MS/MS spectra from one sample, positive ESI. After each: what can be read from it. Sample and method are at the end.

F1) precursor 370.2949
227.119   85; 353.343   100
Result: The ion is C21H40NO4+. A better scan would help confirm this. Some main peaks are unassigned, so the spectrum may be mixed. It comes off at 17.8 min.

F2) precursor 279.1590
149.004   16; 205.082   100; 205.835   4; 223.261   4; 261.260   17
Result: The ion is C16H23O4+. A better scan would help confirm this. Some main peaks are unassigned, so the spectrum may be mixed. It comes off at 18.1 min.

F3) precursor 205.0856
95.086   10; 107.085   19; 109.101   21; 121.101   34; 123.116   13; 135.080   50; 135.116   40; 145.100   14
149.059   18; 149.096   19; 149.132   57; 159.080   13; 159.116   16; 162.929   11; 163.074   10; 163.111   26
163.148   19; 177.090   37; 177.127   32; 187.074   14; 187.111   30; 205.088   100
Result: Tentative composition C12H13O3+. It comes off at 18.3 min.

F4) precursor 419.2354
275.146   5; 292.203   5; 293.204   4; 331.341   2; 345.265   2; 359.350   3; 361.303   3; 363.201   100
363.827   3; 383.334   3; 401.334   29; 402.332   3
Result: Tentative composition C24H36O4P+. A better scan would help confirm this. Some main peaks are unassigned, so the spectrum may be mixed. It comes off at 18.5 min.

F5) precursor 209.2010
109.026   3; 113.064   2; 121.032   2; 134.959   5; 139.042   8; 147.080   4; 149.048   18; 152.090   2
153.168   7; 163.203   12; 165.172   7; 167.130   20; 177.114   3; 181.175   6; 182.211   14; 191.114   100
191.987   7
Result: The ion is C13H25N2+. A better scan would help confirm this. Some main peaks are unassigned, so the spectrum may be mixed. It comes off at 18.0 min.

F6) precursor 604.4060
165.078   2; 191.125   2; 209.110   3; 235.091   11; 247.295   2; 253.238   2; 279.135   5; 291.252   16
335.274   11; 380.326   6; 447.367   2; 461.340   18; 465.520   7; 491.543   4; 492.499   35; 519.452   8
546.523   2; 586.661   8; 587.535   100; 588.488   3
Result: Tentative composition C31H58NO10+. A better scan would help confirm this. Some main peaks are unassigned, so the spectrum may be mixed. It comes off at 18.3 min.

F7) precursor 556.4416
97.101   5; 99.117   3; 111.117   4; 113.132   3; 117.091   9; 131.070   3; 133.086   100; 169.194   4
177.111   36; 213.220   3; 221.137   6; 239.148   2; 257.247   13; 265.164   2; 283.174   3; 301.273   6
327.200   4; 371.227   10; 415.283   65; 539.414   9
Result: Likely Octaethylene glycol monododecyl ether, CCCCCCCCCCCCOCCOCCOCCOCCOCCOCCOCCOCCO or a close isomer (C28H58O9, [M+NH4]+). It comes off at 18.2 min.
Structure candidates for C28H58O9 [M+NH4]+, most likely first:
  Octaethylene glycol monododecyl ether, CCCCCCCCCCCCOCCOCCOCCOCCOCCOCCOCCOCCO (71%)
  something else (29%)
Peaks:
  97.101 C7H13+
  111.117 C8H15+
  117.091 C6H13O2+
  133.086 C6H13O3+
  169.194 C12H25+
  177.111 C8H17O4+
  221.137 C10H21O5+
  257.247 C16H33O2+
  301.273 C18H37O3+
  371.227 C16H35O9+
  539.414 C28H59O9+ (loss of NH3)

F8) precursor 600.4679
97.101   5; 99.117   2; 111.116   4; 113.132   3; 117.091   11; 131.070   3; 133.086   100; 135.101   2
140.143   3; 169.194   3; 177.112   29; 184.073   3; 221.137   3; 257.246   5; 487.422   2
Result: [M+NH4]+ of C30H62O10; a weak lead is Polidocanol, CCCCCCCCCCCCOCCOCCOCCOCCOCCOCCOCCOCCOCCO or something close to it. Class: Organooxygen compounds. It comes off at 17.9 min.
Structure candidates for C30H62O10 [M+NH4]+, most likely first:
  Polidocanol, CCCCCCCCCCCCOCCOCCOCCOCCOCCOCCOCCOCCOCCO (58%)
  something else (42%)
Peaks:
  97.101 C7H13+
  117.091 C6H13O2+
  133.086 C6H13O3+
  177.112 C8H17O4+
  257.246 C16H33O2+

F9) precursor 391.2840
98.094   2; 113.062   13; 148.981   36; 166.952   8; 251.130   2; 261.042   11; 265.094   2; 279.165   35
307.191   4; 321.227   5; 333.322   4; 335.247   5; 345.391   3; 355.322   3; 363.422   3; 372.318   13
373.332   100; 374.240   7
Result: Tentative composition C24H39O4+. A better scan would help confirm this. Some main peaks are unassigned, so the spectrum may be mixed. It comes off at 18.5 min.

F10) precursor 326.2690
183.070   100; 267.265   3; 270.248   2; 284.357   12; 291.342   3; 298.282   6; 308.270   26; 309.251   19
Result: Tentative composition C19H36NO3+. A better scan would help confirm this. Some main peaks are unassigned, so the spectrum may be mixed. It comes off at 18.3 min.

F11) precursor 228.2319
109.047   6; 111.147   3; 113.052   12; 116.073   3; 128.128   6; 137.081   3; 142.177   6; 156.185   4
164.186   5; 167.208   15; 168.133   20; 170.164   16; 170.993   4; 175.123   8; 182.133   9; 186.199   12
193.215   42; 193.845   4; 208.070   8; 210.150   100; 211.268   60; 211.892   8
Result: Tentative composition C14H30NO+. A better scan would help confirm this. Some main peaks are unassigned, so the spectrum may be mixed. It comes off at 18.6 min.

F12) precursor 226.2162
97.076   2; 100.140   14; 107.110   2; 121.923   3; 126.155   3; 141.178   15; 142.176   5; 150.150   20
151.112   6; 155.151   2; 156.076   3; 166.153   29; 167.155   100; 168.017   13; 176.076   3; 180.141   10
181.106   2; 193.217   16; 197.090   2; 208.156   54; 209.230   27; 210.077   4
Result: Tentative composition C14H28NO+. A better scan would help confirm this. Some main peaks are unassigned, so the spectrum may be mixed. It comes off at 18.3 min.

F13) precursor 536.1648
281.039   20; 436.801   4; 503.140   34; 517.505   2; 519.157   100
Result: Likely siloxane background ion. A better scan would help confirm this. It comes off at 17.8 min.

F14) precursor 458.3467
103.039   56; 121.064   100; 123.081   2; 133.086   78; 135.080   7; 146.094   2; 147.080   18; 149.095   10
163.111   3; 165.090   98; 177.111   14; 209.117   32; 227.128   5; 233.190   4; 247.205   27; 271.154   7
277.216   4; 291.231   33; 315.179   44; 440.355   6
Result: [M+NH4]+ of C25H44O6; a weak lead is CCCCCCC(C)(C)c1ccc(OCCOCCOCCOCCOCCO)cc1 or something close to it. It comes off at 17.8 min.
Structure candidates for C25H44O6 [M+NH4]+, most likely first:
  CCCCCCC(C)(C)c1ccc(OCCOCCOCCOCCOCCO)cc1 (22%)
  CCCCCCCCCc1ccc(OCCOCCOCCOCCOCCO)cc1 (16%)
  something else (62%)
Peaks:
  103.039 C4H7O3+
  121.064 C8H9O+
  135.080 C9H11O+
  147.080 C10H11O+
  149.095 C10H13O+
  165.090 C10H13O2+
  209.117 C12H17O3+
  227.128 C12H19O4+
  247.205 C17H27O+
  271.154 C14H23O5+
  315.179 C16H27O6+

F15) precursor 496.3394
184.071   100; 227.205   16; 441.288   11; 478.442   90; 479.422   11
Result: Tentative composition C24H51NO7P+. Some main peaks are unassigned, so the spectrum may be mixed. It comes off at 18.2 min.

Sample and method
Species: Homo sapiens
Mass spectrometer: LTQ Orbitrap Velos
Preparation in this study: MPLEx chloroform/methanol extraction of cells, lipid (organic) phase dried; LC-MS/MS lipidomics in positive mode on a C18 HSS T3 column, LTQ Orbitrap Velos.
Sample: material: primary lung fibroblasts; method: lipidomics LC-MS/MS, HSST3 column, positive mode; treatment: icMERS-CoV infection; time: 12 h
Project: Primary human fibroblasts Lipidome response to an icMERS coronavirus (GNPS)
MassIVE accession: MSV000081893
